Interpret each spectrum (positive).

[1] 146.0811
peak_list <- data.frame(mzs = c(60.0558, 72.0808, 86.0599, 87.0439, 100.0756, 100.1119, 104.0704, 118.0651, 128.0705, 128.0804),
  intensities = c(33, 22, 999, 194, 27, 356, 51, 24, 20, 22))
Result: Tentatively 4-acetamidobutanoate, CC(=O)NCCCC(=O)O (C6H11NO3, [M+H]+). Class: Carboxylic acids and derivatives. RT 74 s.
Ranked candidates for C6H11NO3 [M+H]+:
- 4-acetamidobutanoate, CC(=O)NCCCC(=O)O 0.65
- none of these 0.35
Annotated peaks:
- 86.0599: C4H8NO+ loss of C2H4O2
- 87.0439: C4H7O2+ loss of C2H5NO
- 104.0704: C4H10NO2+ loss of C2H2O

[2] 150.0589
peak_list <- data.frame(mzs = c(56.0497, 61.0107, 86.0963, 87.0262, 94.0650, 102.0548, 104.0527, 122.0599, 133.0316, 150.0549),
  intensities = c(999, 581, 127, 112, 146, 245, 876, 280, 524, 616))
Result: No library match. No formula scored well. Losses from the precursor: NH3 to 133.0316, CH2O2 to 104.0527, CH4S to 102.0548. Fragments with one fitting formula: 102.0548 C4H8NO2+, 86.0963 C5H12N+, 56.0497 C3H6N+. RT 75 s.

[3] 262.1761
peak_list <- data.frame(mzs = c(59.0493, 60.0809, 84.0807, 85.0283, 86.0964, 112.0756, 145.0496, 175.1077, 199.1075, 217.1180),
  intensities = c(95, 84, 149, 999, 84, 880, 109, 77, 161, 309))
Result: Ion formula probably C11H24N3O4+. Class: Carboxylic acids and derivatives. RT 78 s.
Annotated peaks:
- 59.0493: C3H7O+
- 60.0809: C3H10N+
- 84.0807: C5H10N+
- 85.0283: C4H5O2+
- 86.0964: C5H12N+
- 112.0756: C6H10NO+
- 145.0496: C6H9O4+
- 175.1077: C7H15N2O3+ loss of C4H9NO
- 199.1075: C9H15N2O3+ loss of C2H9NO
- 217.1180: C9H17N2O4+ loss of C2H7N

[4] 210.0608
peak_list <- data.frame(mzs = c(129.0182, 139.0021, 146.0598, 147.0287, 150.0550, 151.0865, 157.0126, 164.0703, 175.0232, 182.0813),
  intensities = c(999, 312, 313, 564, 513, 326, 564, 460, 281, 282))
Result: Tentatively Citric acid, O=C(O)CC(O)(CC(=O)O)C(=O)O (C6H8O7, [M+NH4]+). RT 81 s.

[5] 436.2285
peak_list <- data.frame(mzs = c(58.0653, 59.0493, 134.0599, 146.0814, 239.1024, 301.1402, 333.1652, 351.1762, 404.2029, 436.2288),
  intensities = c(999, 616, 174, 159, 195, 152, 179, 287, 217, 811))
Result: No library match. Ranked ion formulas (unconfirmed): C18H34N3O9+ 0.45. Losses from the precursor: CH4O to 404.2029. Fragments with one fitting formula: 146.0814 C6H12NO3+, 59.0493 C3H7O+, 58.0653 C3H8N+. RT 90 s.

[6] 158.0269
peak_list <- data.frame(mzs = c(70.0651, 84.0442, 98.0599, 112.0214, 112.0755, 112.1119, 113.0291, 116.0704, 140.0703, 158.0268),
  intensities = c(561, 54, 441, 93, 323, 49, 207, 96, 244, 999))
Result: Ion formula probably C6H8NO2S+. RT 130 s.
Ranked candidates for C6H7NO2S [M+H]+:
- Cc1ncsc1CC(=O)O 0.21
- none of these 0.79
Annotated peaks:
- 70.0651: C4H8N+ loss of C2O2S
- 84.0442: C4H6NO+ loss of C2H2OS
- 98.0599: C5H8NO+ loss of COS
- 112.0214: C5H6NS+ loss of CH2O2
- 158.0268: C6H8NO2S+ precursor

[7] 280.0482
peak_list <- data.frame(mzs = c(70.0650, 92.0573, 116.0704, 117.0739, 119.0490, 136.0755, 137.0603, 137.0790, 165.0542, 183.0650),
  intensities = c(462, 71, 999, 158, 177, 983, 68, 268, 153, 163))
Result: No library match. Ranked ion formulas (unconfirmed): C9H14NO7S+ 0.43. Fragments with one fitting formula: 136.0755 C8H10NO+, 116.0704 C5H10NO2+, 70.0650 C4H8N+. Often a marker: 136.0755 (tyrosine immonium), 70.0650 (proline immonium); isomers are possible. RT 144 s.

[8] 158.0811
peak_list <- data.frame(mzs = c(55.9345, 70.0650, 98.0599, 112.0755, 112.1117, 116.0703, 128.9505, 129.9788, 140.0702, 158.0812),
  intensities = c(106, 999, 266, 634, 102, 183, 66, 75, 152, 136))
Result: [M+H]+ of C7H11NO3, probably N-acetylproline, CC(=O)N1CCCC1C(=O)O. Class: Carboxylic acids and derivatives. RT 149 s.
Ranked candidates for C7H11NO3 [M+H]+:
- N-acetylproline, CC(=O)N1CCCC1C(=O)O 0.82
- none of these 0.18
Annotated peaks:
- 70.0650: C4H8N+ pyrrolinium (proline/pyrrolidine immonium)
- 98.0599: C5H8NO+ loss of C2H4O2
- 112.0755: C6H10NO+ loss of CH2O2
- 116.0703: C5H10NO2+ loss of C2H2O
- 140.0702: C7H10NO2+ loss of H2O
- 158.0812: C7H12NO3+ precursor

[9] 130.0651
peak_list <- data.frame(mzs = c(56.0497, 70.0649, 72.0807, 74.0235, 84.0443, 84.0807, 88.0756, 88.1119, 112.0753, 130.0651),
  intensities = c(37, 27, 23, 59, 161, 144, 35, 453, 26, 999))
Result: Composition C9H8N+; not identified further. This ion alone may not settle the call. RT 180 s.

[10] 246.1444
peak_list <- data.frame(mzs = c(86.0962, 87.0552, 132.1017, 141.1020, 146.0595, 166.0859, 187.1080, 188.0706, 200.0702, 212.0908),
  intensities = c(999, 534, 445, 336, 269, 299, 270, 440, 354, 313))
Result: Ion C10H20N3O4+, likely [M+H]+ of C10H19N3O4; structure open. Class: Carboxylic acids and derivatives. RT 180 s.
Ranked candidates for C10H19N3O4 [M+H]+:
- Asn-Leu, CC(C)CC(NC(=O)C(N)CC(N)=O)C(=O)O 0.17
- Asparaginyl-Isoleucine, CCC(C)C(NC(=O)C(N)CC(N)=O)C(=O)O 0.09
- none of these 0.74
Annotated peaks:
- 86.0962: C5H12N+
- 87.0552: C3H7N2O+
- 132.1017: C6H14NO2+
- 141.1020: C7H13N2O+
- 146.0595: C9H8NO+
- 166.0859: C9H12NO2+ loss of CH8N2O2
- 187.1080: C8H15N2O3+ loss of C2H5NO

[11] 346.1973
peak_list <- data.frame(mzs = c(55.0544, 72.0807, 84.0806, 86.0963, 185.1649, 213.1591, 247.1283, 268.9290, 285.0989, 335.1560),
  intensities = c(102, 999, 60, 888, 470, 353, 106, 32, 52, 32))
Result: [M+H]+ of C15H27N3O6; a weak lead is Leu-Asp-Val, CC(C)CC(N)C(=O)NC(CC(=O)O)C(=O)NC(C(=O)O)C(C)C or something close to it. Class: Polypeptides. RT 184 s.
Annotated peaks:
- 55.0544: C4H7+
- 72.0807: C4H10N+
- 84.0806: C5H10N+
- 86.0963: C5H12N+
- 185.1649: C10H21N2O+
- 213.1591: C11H21N2O2+
- 247.1283: C10H19N2O5+ loss of C5H9NO

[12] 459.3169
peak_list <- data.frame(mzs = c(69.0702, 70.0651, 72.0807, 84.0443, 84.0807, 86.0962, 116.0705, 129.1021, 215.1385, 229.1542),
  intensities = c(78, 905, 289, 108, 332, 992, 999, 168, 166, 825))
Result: Ion formula probably C22H43N4O6+. The call may need more than this one scan. RT 195 s.
Annotated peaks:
- 69.0702: C5H9+
- 70.0651: C4H8N+
- 72.0807: C4H10N+
- 84.0443: C4H6NO+
- 84.0807: C5H10N+
- 86.0962: C5H12N+
- 116.0705: C5H10NO2+
- 129.1021: C6H13N2O+
- 215.1385: C10H19N2O3+
- 229.1542: C11H21N2O3+

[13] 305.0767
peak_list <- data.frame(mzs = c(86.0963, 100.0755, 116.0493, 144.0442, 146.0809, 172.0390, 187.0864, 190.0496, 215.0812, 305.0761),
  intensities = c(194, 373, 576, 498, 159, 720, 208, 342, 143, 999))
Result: [M+H]+ of C14H12N2O6; a weak lead is 2-(2-oxo-1,2-dihydroquinoline-4-carboxamido)succinic acid, O=C(O)CC(NC(=O)c1cc(O)nc2ccccc12)C(=O)O or something close to it. Class: Carboxylic acids and derivatives. RT 205 s.
Ranked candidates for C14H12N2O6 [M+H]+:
- 2-(2-oxo-1,2-dihydroquinoline-4-carboxamido)succinic acid, O=C(O)CC(NC(=O)c1cc(O)nc2ccccc12)C(=O)O 0.17
- none of these 0.83
Annotated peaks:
- 116.0493: C8H6N+
- 144.0442: C9H6NO+
- 172.0390: C10H6NO2+
- 187.0864: C11H11N2O+
- 190.0496: C10H8NO3+
- 215.0812: C12H11N2O2+ loss of C2H2O4
- 305.0761: C14H13N2O6+ precursor

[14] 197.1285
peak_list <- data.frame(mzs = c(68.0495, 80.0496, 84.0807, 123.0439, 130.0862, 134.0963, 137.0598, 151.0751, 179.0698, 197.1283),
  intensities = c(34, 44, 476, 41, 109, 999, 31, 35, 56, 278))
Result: Tentatively alpha-Amino-1H-pyrrole-1-hexanoic acid, NC(CCCCn1cccc1)C(=O)O (C10H16N2O2, [M+H]+). Class: Carboxylic acids and derivatives. RT 209 s.
Ranked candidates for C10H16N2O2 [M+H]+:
- alpha-Amino-1H-pyrrole-1-hexanoic acid, NC(CCCCn1cccc1)C(=O)O 0.62
- Amyclenomycin, NC1C=CC(CCC(N)C(=O)O)C=C1 0.03
- none of these 0.35
Annotated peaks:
- 80.0496: C5H6N+
- 84.0807: C5H10N+
- 123.0439: C7H7O2+ loss of C3H10N2
- 130.0862: C6H12NO2+ loss of C4H5N
- 134.0963: C9H12N+ loss of CH5NO2
- 197.1283: C10H17N2O2+ precursor

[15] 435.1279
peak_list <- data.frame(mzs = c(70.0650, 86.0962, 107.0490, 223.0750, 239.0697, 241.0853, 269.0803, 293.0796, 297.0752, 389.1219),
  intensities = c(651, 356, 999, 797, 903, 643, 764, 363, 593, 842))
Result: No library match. No formula scored well. Losses from the precursor: CH2O2 to 389.1219. Fragments with one fitting formula: 107.0490 C7H7O+, 86.0962 C5H12N+, 70.0650 C4H8N+. Often a marker: 86.0962 (leucine or isoleucine immonium), 70.0650 (proline immonium); isomers are possible. RT 213 s.

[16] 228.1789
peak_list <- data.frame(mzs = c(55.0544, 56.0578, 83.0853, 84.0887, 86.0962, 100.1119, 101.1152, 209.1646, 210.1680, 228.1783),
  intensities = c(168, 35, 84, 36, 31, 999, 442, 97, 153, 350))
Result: Composition C12H23N2O2+; not identified further. What was isolated is the M+1 isotope of that ion. RT 213 s.

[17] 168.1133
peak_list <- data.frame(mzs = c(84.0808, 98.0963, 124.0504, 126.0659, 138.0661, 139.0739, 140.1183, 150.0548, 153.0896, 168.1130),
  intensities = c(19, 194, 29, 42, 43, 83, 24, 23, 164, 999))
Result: Ion formula probably C8H14N3O+. RT 221 s.
Annotated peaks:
- 84.0808: C5H10N+ loss of C3H4N2O
- 98.0963: C6H12N+ loss of C2H2N2O
- 124.0504: C5H6N3O+ loss of C3H8
- 126.0659: C5H8N3O+ loss of C3H6
- 138.0661: C6H8N3O+ loss of C2H6
- 139.0739: C6H9N3O+•
- 140.1183: C7H14N3+ loss of CO
- 153.0896: C7H11N3O+•
- 168.1130: C8H14N3O+ precursor

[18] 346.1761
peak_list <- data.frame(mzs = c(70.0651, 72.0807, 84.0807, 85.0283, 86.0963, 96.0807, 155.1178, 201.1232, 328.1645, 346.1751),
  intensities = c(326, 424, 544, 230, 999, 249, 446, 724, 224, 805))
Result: Ion formula probably C18H24N3O4+. RT 227 s.
Ranked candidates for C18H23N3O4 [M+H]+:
- CC(=O)NC(CCCCNCC(=O)c1c[nH]c2ccccc12)C(=O)O (in silico) 0.16
- none of these 0.84
Annotated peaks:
- 70.0651: C4H8N+
- 72.0807: C4H10N+
- 84.0807: C5H10N+
- 85.0283: C4H5O2+
- 86.0963: C5H12N+
- 96.0807: C6H10N+
- 155.1178: C8H15N2O+
- 201.1232: C9H17N2O3+
- 328.1645: C18H22N3O3+ loss of H2O
- 346.1751: C18H24N3O4+ precursor

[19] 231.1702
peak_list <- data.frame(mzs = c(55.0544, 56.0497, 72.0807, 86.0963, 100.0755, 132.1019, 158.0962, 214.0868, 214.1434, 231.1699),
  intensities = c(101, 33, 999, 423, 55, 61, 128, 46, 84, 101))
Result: Ion C11H23N2O3+, likely [M+H]+ of C11H22N2O3; structure open. RT 227 s.
Ranked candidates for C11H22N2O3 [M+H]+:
- Valylleucine, CC(C)CC(NC(=O)C(N)C(C)C)C(=O)O 0.20
- ValylIsoleucine, CCC(C)C(NC(=O)C(N)C(C)C)C(=O)O 0.08
- 2-(5-aminopentanoylamino)-4-methylpentanoic acid, CC(C)CC(NC(=O)CCCCN)C(=O)O 0.05
- none of these 0.67
Annotated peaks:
- 55.0544: C4H7+
- 72.0807: C4H10N+
- 86.0963: C5H12N+
- 100.0755: C5H10NO+
- 132.1019: C6H14NO2+ loss of C5H9NO
- 214.1434: C11H20NO3+ loss of NH3
- 231.1699: C11H23N2O3+ precursor

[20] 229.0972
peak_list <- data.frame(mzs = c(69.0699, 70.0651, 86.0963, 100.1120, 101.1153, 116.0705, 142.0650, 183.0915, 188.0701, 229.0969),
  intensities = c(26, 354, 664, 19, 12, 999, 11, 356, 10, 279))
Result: Ion formula probably C13H13N2O2+. This scan alone may not settle the call. RT 228 s.

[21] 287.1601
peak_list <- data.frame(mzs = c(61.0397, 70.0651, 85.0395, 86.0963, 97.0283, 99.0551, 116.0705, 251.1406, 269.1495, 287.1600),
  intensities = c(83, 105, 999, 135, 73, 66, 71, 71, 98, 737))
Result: Ion formula probably C13H23N2O5+. This scan alone may not settle the call. RT 235 s.
Annotated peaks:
- 70.0651: C4H8N+
- 85.0395: C3H5N2O+
- 86.0963: C5H12N+
- 97.0283: C5H5O2+
- 99.0551: C4H7N2O+
- 116.0705: C5H10NO2+
- 269.1495: C13H21N2O4+ loss of H2O
- 287.1600: C13H23N2O5+ precursor

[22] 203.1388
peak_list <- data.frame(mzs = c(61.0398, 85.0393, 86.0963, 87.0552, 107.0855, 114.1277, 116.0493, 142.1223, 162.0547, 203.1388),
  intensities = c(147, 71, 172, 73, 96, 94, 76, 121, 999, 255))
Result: Composition C9H19N2O3+; not identified further. This scan alone may not settle the call. Some main peaks are unassigned, so the spectrum may be mixed. RT 241 s.

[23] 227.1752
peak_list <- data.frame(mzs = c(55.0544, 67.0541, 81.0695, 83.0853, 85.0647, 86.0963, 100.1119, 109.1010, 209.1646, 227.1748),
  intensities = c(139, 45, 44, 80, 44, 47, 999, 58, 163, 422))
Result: Ion formula probably C12H23N2O2+. RT 243 s.
Annotated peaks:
- 55.0544: C4H7+
- 67.0541: C5H7+
- 81.0695: C6H9+
- 83.0853: C6H11+
- 85.0647: C5H9O+
- 86.0963: C5H12N+
- 100.1119: C6H14N+
- 109.1010: C8H13+
- 209.1646: C12H21N2O+ loss of H2O
- 227.1748: C12H23N2O2+ precursor

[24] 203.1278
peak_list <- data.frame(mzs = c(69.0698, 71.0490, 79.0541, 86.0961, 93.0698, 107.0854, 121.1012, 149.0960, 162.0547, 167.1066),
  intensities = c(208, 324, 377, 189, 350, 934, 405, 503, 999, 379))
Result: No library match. No formula scored well. Losses from the precursor: 2 H2O to 167.1066, 3 H2O to 149.0960. Fragments with one fitting formula: 86.0961 C5H12N+, 71.0490 C4H7O+, 69.0698 C5H9+. Often a marker: 86.0961 (leucine or isoleucine immonium); isomers are possible. RT 250 s.

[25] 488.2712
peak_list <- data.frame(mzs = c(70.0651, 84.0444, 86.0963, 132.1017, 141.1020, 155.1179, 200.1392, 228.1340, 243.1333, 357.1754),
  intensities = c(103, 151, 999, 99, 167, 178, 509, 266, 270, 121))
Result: Ion C21H38N5O8+, likely [M+H]+ of C21H37N5O8; structure open. RT 254 s.
Annotated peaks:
- 70.0651: C4H8N+
- 84.0444: C4H6NO+
- 86.0963: C5H12N+
- 132.1017: C6H14NO2+
- 141.1020: C7H13N2O+
- 155.1179: C8H15N2O+
- 200.1392: C9H18N3O2+
- 228.1340: C10H18N3O3+
- 243.1333: C11H19N2O4+
- 357.1754: C15H25N4O6+

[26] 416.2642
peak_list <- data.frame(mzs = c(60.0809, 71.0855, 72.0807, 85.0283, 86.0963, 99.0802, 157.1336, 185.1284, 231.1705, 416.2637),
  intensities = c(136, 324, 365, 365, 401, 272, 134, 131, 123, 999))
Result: Tentatively the lipid CAR 14:2;O3 (C21H37NO7, [M+H]+). RT 267 s.
Annotated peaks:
- 60.0809: C3H10N+
- 71.0855: C5H11+
- 72.0807: C4H10N+
- 85.0283: C4H5O2+
- 86.0963: C5H12N+
- 99.0802: C6H11O+
- 416.2637: C21H38NO7+ precursor

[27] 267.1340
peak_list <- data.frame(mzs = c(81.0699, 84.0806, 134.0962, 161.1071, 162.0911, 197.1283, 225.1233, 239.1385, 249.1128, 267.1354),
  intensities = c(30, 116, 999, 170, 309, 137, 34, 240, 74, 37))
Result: Ion C13H19N2O4+, likely [M+H]+ of C13H18N2O4; structure open. Class: Carboxylic acids and derivatives. RT 267 s.
Ranked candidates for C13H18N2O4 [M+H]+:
- CC(=O)NC(CCCCn1cccc1C=O)C(=O)O (in silico) 0.19
- none of these 0.81
Annotated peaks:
- 84.0806: C5H10N+
- 134.0962: C9H12N+
- 161.1071: C10H13N2+
- 162.0911: C10H12NO+
- 197.1283: C10H17N2O2+ loss of C3H2O2
- 239.1385: C12H19N2O3+ loss of CO
- 267.1354: C13H19N2O4+ precursor

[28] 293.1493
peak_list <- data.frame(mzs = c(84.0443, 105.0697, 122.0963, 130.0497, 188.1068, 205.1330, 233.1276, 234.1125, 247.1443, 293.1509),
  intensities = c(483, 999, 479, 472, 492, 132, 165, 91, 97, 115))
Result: Tentatively 2-acetamido-5-oxo-5-(2-phenylethylamino)pentanoic acid, CC(=O)NC(CCC(=O)NCCc1ccccc1)C(=O)O (C15H20N2O4, [M+H]+). Class: Carboxylic acids and derivatives. RT 269 s.
Ranked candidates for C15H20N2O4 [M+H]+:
- 2-acetamido-5-oxo-5-(2-phenylethylamino)pentanoic acid, CC(=O)NC(CCC(=O)NCCc1ccccc1)C(=O)O 0.70
- none of these 0.30
Annotated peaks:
- 84.0443: C4H6NO+
- 105.0697: C8H9+
- 122.0963: C8H12N+
- 130.0497: C5H8NO3+
- 188.1068: C12H14NO+
- 205.1330: C12H17N2O+ loss of C3H4O3
- 233.1276: C13H17N2O2+ loss of C2H4O2
- 234.1125: C13H16NO3+ loss of C2H5NO
- 247.1443: C14H19N2O2+ loss of CH2O2
- 293.1509: C15H21N2O4+ precursor

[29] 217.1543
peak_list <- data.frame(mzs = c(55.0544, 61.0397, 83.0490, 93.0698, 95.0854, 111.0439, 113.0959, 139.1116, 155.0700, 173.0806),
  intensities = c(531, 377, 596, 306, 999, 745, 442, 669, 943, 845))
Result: Ion formula probably C10H21N2O3+. RT 272 s.
Annotated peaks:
- 55.0544: C4H7+
- 83.0490: C5H7O+
- 93.0698: C7H9+
- 95.0854: C7H11+
- 111.0439: C6H7O2+
- 113.0959: C7H13O+
- 139.1116: C9H15O+ loss of CH6N2O2

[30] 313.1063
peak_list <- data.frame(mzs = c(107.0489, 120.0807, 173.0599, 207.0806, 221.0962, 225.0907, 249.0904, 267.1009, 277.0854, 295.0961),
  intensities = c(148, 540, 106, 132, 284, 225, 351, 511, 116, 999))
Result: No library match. No formula scored well. Losses from the precursor: H2O to 295.0961, 2 H2O to 277.0854, CH2O2 to 267.1009, CH2O2 + H2O to 249.0904. Fragments with one fitting formula: 120.0807 C8H10N+, 107.0489 C7H7O+. Often a marker: 120.0807 (phenylalanine immonium); isomers are possible. RT 274 s.

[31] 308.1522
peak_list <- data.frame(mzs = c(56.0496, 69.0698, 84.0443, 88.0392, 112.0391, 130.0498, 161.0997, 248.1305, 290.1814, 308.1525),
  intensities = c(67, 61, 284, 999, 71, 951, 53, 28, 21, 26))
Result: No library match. Ranked ion formulas (unconfirmed): C13H26NO5S+ 0.85. If right, neutral C13H25NO5S, [M+H]+. Assuming C13H26NO5S+: assigned ions: 161.0997 C8H17OS+, 130.0498 C5H8NO3+, 112.0391 C5H6NO2+, 88.0392 C3H6NO2+, 84.0443 C4H6NO+, 69.0698 C5H9+, 56.0496 C3H6N+. RT 275 s.

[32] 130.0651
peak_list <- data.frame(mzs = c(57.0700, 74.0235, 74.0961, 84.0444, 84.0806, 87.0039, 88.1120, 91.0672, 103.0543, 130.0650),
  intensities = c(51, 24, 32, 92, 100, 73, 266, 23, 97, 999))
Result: Composition C9H8N+; not identified further. This scan alone may not settle the call. RT 277 s.

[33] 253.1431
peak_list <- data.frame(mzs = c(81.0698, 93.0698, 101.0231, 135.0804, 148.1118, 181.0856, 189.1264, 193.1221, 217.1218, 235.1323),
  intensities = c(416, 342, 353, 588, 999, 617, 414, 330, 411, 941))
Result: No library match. No formula scored well. Losses from the precursor: H2O to 235.1323, 2 H2O to 217.1218, C2H4O2 to 193.1221, CH2O2 + H2O to 189.1264. Fragments with one fitting formula: 148.1118 C10H14N+, 135.0804 C9H11O+, 101.0231 C4H5O3+, 93.0698 C7H9+, 81.0698 C6H9+. RT 281 s.

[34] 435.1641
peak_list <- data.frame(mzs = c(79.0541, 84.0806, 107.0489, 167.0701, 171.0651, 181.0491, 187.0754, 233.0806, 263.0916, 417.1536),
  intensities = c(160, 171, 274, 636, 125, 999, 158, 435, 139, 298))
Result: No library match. No formula scored well. Losses from the precursor: H2O to 417.1536. Fragments with one fitting formula: 171.0651 C8H11O4+, 107.0489 C7H7O+, 84.0806 C5H10N+, 79.0541 C6H7+. Often a marker: 84.0806 (lysine or pipecolate immonium); isomers are possible. RT 282 s.

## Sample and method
Organism: Mus musculus
Instrument: Q Exactive
Study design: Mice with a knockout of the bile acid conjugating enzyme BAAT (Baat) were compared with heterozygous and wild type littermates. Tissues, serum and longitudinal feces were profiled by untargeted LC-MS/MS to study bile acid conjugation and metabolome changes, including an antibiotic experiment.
Material: feces
Extract: 70% methanol
Genotype: heterozygous Baat knockout
Dataset: BAAT knockout mouse metabolome
